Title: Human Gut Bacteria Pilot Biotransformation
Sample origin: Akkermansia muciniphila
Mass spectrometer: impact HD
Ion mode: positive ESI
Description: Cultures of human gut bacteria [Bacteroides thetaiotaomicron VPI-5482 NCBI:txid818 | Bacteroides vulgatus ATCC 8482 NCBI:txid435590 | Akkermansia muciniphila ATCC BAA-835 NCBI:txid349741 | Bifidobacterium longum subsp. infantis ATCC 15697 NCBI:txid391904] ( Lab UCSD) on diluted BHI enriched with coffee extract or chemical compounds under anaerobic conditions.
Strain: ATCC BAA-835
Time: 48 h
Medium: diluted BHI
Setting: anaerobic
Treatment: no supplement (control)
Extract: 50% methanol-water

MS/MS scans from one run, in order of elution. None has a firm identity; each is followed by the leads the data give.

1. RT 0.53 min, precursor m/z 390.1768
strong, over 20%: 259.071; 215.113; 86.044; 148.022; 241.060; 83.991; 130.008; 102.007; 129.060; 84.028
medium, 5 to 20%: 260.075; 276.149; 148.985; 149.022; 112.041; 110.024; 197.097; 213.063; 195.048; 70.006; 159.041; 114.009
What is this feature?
Formula: undetermined. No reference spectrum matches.

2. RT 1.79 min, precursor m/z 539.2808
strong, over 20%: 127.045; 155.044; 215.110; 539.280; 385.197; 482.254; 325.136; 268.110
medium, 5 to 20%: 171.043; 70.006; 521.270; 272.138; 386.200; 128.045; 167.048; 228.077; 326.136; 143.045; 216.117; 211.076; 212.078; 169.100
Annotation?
Losses from the precursor: H2O to 521.270. Tentative formulas, best first: C27H43N2O7S+, score 0.52. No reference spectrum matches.

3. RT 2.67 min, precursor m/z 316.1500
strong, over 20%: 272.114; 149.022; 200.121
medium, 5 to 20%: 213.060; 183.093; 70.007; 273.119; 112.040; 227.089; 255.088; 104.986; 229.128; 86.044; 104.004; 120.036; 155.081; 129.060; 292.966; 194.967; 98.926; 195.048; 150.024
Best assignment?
Tentative formulas, best first: C13H22N3O6+, score 0.38. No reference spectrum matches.

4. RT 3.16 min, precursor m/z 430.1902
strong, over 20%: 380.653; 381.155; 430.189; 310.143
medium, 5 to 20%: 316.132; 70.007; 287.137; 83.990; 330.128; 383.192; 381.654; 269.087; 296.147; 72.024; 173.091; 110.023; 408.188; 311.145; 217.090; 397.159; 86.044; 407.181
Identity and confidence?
Formula: undetermined. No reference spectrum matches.

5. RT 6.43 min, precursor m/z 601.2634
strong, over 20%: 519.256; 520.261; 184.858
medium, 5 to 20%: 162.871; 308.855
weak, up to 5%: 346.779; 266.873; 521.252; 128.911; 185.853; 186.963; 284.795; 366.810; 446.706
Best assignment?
Tentative formulas, best first: C25H46O14P+, score 0.09. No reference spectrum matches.
